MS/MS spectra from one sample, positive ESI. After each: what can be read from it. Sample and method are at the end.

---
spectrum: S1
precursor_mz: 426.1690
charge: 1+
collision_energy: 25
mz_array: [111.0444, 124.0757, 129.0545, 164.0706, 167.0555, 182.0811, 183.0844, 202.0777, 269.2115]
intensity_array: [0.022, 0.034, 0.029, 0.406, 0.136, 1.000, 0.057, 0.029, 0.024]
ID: Candidate ion formulas, none certain: C19H28N3O6S+ 0.78. If right, neutral C19H27N3O6S, [M+H]+. Under C19H28N3O6S+: main product ions: 182.0811 C9H12NO3+, 167.0555 C5H11O6+, 164.0706 C9H10NO2+. Observed at 700 s.

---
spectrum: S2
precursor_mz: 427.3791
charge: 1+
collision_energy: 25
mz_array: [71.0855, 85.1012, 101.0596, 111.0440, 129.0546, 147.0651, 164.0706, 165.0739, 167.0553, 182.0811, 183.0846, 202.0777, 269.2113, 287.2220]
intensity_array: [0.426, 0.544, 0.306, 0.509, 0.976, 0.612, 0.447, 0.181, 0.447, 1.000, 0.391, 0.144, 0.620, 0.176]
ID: Likely formula C26H50O4 ([M+H]+, ion C26H51O4+). Class: Fatty Acyls. (p = 0.95). Observed at 702 s.
Assigned peaks: 71.0855 C5H11+; 85.1012 C6H13+; 101.0596 C5H9O2+; 111.0440 C6H7O2+; 129.0546 C6H9O3+; 147.0651 C6H11O4+; 269.2113 C16H29O3+ (loss of C10H22O); 287.2220 C16H31O4+ (loss of C10H20)
Possible structures for C26H50O4 [M+H]+ (probability): bis(8-methylnonyl) hexanedioate, CC(C)CCCCCCCOC(=O)CCCCC(=O)OCCCCCCCC(C)C (20%); didecyl hexanedioate, CCCCCCCCCCOC(=O)CCCCC(=O)OCCCCCCCCCC (5%); CC(C)CCCC(C)CCOC(=O)CCCCC(=O)OCCC(C)CCCC(C)C (in silico) (4%); bis(5-methyl-2-propan-2-ylhexyl) hexanedioate, CC(C)CCC(COC(=O)CCCCC(=O)OCC(CCC(C)C)C(C)C)C(C)C (4%); bis(2-ethyloctyl) hexanedioate, CCCCCCC(CC)COC(=O)CCCCC(=O)OCC(CC)CCCCCC (4%); none of these (63%)

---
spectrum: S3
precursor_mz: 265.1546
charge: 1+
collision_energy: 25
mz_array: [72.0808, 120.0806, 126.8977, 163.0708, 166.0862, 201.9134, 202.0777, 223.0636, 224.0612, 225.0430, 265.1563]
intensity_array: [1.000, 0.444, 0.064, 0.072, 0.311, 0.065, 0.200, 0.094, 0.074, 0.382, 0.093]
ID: Fragments with one fitting formula: 120.0806 C8H10N+, 72.0808 C4H10N+. Observed at 706 s.

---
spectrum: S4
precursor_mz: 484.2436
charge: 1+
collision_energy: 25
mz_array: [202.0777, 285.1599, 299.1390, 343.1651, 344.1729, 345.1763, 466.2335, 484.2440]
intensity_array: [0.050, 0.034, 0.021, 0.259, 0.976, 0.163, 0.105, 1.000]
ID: Neutral losses: H2O to 466.2335. Candidate ion formulas, none certain: C22H40NNaO7P+ 0.79. If right, neutral C22H40NO7P, [M+Na]+. Under C22H40NNaO7P+: assigned ions: 466.2335 C22H38NNaO6P+, 343.1651 C15H29NaO5P+. Observed at 708 s.

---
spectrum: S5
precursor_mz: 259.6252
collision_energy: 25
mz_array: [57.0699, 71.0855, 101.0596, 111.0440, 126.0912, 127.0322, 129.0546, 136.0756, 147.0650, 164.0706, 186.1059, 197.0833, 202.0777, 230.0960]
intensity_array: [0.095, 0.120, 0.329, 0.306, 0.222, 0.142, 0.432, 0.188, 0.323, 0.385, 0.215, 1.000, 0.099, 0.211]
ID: Fragments with one fitting formula: 57.0699 C4H9+. The spectrum may be mixed. Observed at 710 s.

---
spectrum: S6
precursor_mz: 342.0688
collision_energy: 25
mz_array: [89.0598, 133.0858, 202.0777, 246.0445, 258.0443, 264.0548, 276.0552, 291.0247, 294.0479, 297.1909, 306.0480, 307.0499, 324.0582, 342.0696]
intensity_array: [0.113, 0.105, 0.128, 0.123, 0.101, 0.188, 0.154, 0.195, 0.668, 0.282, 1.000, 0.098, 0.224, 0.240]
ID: Neutral losses: H2O to 324.0582, 2 H2O to 306.0480. Fragments with one fitting formula: 133.0858 C6H13O3+, 89.0598 C4H9O2+. Observed at 710 s.

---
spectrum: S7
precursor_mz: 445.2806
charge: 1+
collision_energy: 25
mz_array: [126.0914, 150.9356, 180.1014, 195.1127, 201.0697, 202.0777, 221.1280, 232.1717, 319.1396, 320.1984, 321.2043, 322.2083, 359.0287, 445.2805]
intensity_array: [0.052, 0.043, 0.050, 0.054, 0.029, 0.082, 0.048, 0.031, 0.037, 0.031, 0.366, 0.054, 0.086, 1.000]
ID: Fragments with one fitting formula: 126.0914 C7H12NO+. Candidate ion formulas, none certain: C24H37N4O4+ 0.19. Observed at 710 s.

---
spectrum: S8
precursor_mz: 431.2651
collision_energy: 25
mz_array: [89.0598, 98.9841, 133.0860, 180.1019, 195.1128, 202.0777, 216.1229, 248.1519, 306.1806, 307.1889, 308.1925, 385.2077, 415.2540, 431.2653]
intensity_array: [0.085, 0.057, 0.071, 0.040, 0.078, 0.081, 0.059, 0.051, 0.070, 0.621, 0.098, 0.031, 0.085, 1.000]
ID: Fragments with one fitting formula: 133.0860 C6H13O3+, 89.0598 C4H9O2+. Observed at 713 s.

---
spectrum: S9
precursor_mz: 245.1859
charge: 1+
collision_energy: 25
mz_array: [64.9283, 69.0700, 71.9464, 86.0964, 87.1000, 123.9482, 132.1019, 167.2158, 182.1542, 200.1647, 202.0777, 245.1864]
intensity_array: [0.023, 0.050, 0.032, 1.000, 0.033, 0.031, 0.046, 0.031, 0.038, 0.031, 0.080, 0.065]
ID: [M+H]+ of C12H24N2O3; a weak lead is H-Leu-Ile-OH, CCC(C)C(NC(=O)C(N)CC(C)C)C(=O)O or something close to it. Class: Carboxylic acids and derivatives. (p = 0.51). Observed at 718 s.
Assigned peaks: 69.0700 C5H9+ (loss of C7H16N2O3); 86.0964 C5H12N+ (loss of C7H13NO3); 132.1019 C6H14NO2+ (loss of C6H11NO); 245.1864 precursor
Possible structures for C12H24N2O3 [M+H]+ (probability): Isoleucylisoleucine, CCC(C)C(N)C(=O)NC(C(=O)O)C(C)CC (6%); Leucylleucine, CC(C)CC(N)C(=O)NC(CC(C)C)C(=O)O (5%); H-Leu-Ile-OH, CCC(C)C(NC(=O)C(N)CC(C)C)C(=O)O (5%); H-Ile-Leu-OH, CCC(C)C(N)C(=O)NC(CC(C)C)C(=O)O (4%); none of these (80%)

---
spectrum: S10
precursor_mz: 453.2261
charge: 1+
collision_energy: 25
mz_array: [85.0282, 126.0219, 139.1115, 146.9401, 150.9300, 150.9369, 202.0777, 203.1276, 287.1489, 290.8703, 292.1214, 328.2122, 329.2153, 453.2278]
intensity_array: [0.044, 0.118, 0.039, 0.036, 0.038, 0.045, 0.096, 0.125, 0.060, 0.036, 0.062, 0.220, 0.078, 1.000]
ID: Fragments with one fitting formula: 139.1115 C9H15O+, 85.0282 C4H5O2+. Candidate ion formulas, none certain: C19H37N2O8S+ 0.14; C21H34N4O5P+ 0.08. Observed at 725 s.

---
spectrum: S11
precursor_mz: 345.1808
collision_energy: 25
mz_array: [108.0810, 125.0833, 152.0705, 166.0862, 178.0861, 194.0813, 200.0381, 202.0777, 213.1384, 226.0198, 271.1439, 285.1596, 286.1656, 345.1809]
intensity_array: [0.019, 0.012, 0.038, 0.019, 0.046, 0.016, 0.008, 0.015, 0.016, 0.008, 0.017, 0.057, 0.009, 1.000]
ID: Best ion formula, uncertain: C19H25N2O4+. (p = 0.79). Observed at 726 s.
Assigned peaks: 108.0810 C7H10N+; 152.0705 C8H10NO2+ (loss of C11H15NO2); 166.0862 C9H12NO2+ (loss of C10H13NO2); 178.0861 C10H12NO2+ (loss of C9H13NO2); 194.0813 C10H12NO3+ (loss of C9H13NO); 213.1384 C14H17N2+ (loss of C5H8O4); 271.1439 C16H19N2O2+ (loss of C3H6O2); 285.1596 C17H21N2O2+ (loss of C2H4O2); 345.1809 precursor

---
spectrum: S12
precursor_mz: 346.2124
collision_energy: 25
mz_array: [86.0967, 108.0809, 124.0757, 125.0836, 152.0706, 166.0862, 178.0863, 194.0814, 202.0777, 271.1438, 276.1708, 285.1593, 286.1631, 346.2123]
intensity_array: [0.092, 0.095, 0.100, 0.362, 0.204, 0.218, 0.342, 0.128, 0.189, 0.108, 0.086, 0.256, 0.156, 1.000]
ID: Candidate ion formulas, none certain: C19H28N3O3+ 0.74. If right, neutral C19H27N3O3, [M+H]+. Under C19H28N3O3+: peaks explained: 285.1593 C17H21N2O2+, 276.1708 C15H22N3O2+, 271.1438 C16H19N2O2+, 194.0814 C10H12NO3+, 178.0863 C10H12NO2+, 166.0862 C9H12NO2+, 152.0706 C8H10NO2+, 124.0757 C7H10NO+, 108.0809 C7H10N+, 86.0967 C5H12N+. The spectrum may be mixed. Observed at 726 s.

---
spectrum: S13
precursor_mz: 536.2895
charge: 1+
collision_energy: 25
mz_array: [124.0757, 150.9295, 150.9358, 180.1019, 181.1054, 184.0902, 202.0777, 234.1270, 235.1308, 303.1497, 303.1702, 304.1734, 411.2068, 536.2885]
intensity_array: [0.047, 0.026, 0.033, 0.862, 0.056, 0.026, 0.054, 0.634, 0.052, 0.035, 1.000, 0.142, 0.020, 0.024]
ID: No confident match or formula. Observed at 729 s.

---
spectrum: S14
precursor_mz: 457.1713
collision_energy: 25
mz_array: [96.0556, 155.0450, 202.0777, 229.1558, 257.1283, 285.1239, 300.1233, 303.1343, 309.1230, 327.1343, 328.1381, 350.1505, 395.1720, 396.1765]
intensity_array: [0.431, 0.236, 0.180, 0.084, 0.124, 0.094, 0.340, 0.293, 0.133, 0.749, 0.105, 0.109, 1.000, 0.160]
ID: Candidate ion formulas, none certain: C22H25N4O7+ 0.72. If right, neutral C22H24N4O7, [M+H]+. Under C22H25N4O7+: main product ions: 395.1720 C21H23N4O4+, 350.1505 C20H20N3O3+, 327.1343 C18H19N2O4+, 309.1230 C18H17N2O3+, 303.1343 C16H19N2O4+, 300.1233 C17H18NO4+, 285.1239 C16H17N2O3+, 257.1283 C15H17N2O2+, 155.0450 C6H7N2O3+, 96.0556 C4H6N3+. Observed at 730 s.

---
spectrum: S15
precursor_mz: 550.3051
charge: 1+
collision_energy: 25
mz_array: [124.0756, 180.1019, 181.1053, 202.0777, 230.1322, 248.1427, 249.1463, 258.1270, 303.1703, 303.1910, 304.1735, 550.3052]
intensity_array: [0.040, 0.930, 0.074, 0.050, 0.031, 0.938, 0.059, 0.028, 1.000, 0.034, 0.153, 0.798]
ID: Unassigned. Observed at 733 s.

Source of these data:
Species: Homo sapiens
Acquired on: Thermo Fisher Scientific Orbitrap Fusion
Sample metadata: clinical group: maternal vitamin D sufficient (25-D >45 ng/mL); material: infant stool; extract: methanol; sample source: Infant Stool MS Ionization; chromatography: Reversed phase; Phenomenex Luna C18 (100 mm x 1 mm, 3-micron, 100 angstrom Pore); vitamin d status: High
Data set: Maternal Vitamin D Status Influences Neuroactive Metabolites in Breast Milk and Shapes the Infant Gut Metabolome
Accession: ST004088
